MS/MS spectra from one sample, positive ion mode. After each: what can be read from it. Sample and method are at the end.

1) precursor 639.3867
159.0217   11
255.9859   19
293.1257   8 "C12H21O8+"
308.7635   5
316.8448   5
317.1436   12
318.1838   20
331.1324   23
331.1860   100
333.2126   12
342.1258   6
378.1997   9
383.1800   13 "C21H28NaO5+"
383.3501   7 "C24H47O3+"
407.1626   10 "C19H28NaO8+"
504.0123   6
523.3557   10
537.0303   13
Which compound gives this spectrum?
Best ion formula, uncertain: C36H56NaO8+. A better scan would help confirm this. (p = 0.72). Observed at 5.9 min.

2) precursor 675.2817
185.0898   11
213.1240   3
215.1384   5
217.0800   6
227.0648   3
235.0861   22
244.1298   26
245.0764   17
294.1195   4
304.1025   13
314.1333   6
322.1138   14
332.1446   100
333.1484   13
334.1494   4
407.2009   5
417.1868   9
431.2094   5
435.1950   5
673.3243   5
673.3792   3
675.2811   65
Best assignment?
Tentative formulas, best first: C26H47N2O18+ (score 0.14, explains 97%). Observed at 1.9 min.

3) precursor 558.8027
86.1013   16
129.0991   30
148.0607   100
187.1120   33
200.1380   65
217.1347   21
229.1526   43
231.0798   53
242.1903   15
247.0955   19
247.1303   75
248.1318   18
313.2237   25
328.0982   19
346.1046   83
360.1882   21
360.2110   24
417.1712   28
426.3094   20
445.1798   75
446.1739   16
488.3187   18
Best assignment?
No confident match or formula. Observed at 3.9 min.

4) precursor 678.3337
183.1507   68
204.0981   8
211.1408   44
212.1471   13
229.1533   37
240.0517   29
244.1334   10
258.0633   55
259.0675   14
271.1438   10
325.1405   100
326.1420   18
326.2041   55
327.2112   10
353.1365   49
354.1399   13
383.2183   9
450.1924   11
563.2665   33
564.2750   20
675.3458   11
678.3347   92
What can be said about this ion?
Not annotated. Observed at 4.0 min.

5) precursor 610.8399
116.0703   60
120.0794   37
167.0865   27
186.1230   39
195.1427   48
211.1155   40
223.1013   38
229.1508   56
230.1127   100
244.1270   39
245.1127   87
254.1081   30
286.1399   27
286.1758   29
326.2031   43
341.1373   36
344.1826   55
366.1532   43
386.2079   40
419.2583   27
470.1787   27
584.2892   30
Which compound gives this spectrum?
Fragments with one fitting formula: 116.0703 C5H10NO2+. Observed at 4.0 min.

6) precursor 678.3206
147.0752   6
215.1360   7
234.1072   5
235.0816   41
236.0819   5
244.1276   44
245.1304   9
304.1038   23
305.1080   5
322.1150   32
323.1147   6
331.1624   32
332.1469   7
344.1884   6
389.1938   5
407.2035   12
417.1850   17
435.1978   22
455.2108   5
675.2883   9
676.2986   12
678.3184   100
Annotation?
Best ion formula, uncertain: C29H44N9O10+. A better scan would help confirm this. (p = 0.78). Observed at 2.0 min.

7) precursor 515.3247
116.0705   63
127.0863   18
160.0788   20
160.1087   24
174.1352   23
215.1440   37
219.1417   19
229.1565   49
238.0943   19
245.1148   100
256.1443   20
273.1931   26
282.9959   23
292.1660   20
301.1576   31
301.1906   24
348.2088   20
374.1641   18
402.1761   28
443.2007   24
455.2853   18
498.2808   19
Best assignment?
Fragments with one fitting formula: 116.0705 C5H10NO2+. Observed at 4.3 min.

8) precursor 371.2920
112.0754   35 "C6H10NO+"
116.0697   12 "C5H10NO2+"
120.0814   9 "C8H10N+"
129.0734   9
129.0997   45
162.9094   6
175.0592   9
175.1068   100 "C7H15N2O3+ (loss of C13H24O)"
176.1128   9
193.8987   9
200.0510   6
235.0670   8
239.1632   12 "C14H23O3+ (loss of C6H16N2O)"
241.1837   11
273.9101   10
293.2141   6 "C18H29O3+ (loss of C2H10N2O)"
311.2552   7 "C19H35O3+ (loss of CH4N2O)"
312.2836   7
327.1725   8
353.2848   21
369.2723   6
371.2886   58 "C20H39N2O4+ (precursor)"
Which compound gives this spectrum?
Best ion formula, uncertain: C20H39N2O4+. A better scan would help confirm this. (p = 0.80). Observed at 5.4 min.

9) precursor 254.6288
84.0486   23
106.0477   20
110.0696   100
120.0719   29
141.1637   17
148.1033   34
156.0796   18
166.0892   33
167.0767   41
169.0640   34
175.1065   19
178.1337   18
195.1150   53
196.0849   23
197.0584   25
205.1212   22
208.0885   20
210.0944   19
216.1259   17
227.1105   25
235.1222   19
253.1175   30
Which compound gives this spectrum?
Unknown. Observed at 1.0 min.

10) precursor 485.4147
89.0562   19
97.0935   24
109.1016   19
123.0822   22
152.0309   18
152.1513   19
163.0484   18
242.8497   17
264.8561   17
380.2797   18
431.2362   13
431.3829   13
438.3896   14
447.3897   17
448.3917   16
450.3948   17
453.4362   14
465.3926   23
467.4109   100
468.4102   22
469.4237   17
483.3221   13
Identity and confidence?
Losses from the precursor: 3 H2O to 431.3829. Fragments with one fitting formula: 109.1016 C8H13+. Observed at 8.1 min.

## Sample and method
Sample origin: Staphylococcus epidermidis
Mass spectrometer: maXis
Extract: methanol
Medium: Tryptic Soy Broth
Setting: healthy human skin isolate
Material: bacterial culture supernatant extract
Study: Staphylococcus healthy skin isolates
Accession: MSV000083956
